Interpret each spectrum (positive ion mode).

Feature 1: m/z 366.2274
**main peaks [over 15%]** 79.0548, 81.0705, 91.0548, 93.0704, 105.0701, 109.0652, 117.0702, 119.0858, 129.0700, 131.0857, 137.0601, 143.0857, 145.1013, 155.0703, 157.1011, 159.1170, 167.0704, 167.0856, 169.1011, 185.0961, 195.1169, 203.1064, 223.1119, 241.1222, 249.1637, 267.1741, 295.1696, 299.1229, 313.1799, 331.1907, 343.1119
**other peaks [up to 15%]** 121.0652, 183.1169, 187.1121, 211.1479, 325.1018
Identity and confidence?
Precursor loses H2O + NH3 to 331.1907. Best ion formula, uncertain: C20H32NO5+. Retention 6.9 min.
Candidates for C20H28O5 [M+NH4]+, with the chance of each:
  Macrocalyxin C, C=C1C(=O)C23C(O)CC4C(C)(C=O)CCCC4(C)C2CC(O)C1C3O 0.14
  C=C1CC23CC1(O)CCC2C1(C)CCC(O)C2(C)C(=O)OC(C3O)C12 0.03
  none of these 0.83

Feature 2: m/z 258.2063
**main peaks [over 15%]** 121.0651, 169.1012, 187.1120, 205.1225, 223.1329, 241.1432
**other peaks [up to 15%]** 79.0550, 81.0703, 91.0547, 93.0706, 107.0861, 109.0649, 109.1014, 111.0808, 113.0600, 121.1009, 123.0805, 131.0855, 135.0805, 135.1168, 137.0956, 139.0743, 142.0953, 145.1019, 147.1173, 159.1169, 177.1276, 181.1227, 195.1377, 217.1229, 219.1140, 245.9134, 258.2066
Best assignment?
Best ion formula, uncertain: C14H28NO3+. Much of the strong signal is not assigned to this ion. Retention 6.8 min.

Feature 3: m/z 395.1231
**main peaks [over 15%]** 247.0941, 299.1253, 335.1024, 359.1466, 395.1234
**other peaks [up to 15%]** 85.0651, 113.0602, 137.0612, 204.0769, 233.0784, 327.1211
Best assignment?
Precursor loses HCl to 359.1466, C2H4O2 to 335.1024. Tentatively CC(=O)OC1CC(=O)OC2CC(CCC(Cl)=CCC=C1C)OC2CO (C18H25ClO6, [M+Na]+). Retention 6.8 min.
Candidates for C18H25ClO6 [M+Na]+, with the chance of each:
  CC(=O)OC1CC(=O)OC2CC(CCC(Cl)=CCC=C1C)OC2CO 0.56
  COC12C=C3C(Cl)C(O)C(OC(C)=O)C(C)C3(C)CC13OC3(C)CO2 0.04
  none of these 0.40

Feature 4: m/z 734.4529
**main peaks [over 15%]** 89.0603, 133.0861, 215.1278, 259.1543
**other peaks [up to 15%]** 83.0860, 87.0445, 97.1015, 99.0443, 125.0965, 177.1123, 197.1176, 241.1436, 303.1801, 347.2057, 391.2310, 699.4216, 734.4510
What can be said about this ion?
C33H68NO16+; most likely C33H64O16 as [M+NH4]+. No structure assigned. Retention 7.0 min.

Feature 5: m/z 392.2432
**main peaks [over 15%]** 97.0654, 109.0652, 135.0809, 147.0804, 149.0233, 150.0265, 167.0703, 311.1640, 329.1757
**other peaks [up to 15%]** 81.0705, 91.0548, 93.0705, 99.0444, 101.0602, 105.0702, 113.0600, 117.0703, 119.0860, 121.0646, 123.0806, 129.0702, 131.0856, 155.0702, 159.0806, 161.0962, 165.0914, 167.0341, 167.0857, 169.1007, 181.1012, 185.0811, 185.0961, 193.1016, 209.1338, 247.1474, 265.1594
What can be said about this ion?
Best ion formula, uncertain: C22H34NO5+. Retention 6.9 min.

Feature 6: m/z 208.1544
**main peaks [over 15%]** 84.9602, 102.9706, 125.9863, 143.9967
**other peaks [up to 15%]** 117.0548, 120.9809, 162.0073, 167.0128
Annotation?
Best ion formula, uncertain: C9H22NO4+. This spectrum alone may not be enough to confirm it. Much of the strong signal is not assigned to this ion. Retention 6.9 min.

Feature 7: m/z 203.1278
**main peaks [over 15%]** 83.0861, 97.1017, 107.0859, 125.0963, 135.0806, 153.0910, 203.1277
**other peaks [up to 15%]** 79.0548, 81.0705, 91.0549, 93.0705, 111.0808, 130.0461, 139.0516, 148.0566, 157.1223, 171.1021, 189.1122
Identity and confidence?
Tentatively COC(=O)CCCCCCCC(=O)O (C10H18O4, [M+H]+). Retention 7.1 min.
Candidates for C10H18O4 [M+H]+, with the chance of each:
  COC(=O)CCCCCCCC(=O)O 0.66
  Sebacic acid, O=C(O)CCCCCCCCC(=O)O 0.09
  none of these 0.25

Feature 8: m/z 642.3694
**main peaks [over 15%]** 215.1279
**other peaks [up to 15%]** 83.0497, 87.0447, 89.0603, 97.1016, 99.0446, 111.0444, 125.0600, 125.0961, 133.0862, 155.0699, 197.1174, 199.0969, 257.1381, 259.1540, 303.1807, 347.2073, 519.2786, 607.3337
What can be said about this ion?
Precursor loses H2O + NH3 to 607.3337. Best ion formula, uncertain: C29H56NO14+. Retention 6.7 min.

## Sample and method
Species: Pseudo-nitzschia multiseries
Instrument: Q Exactive
Sample: method: Q Exactive, positive mode, top5 DDA; extract: 20% methanol; material: cell extract
Study: Pseudonitzschia Cell Extracts 191228
MassIVE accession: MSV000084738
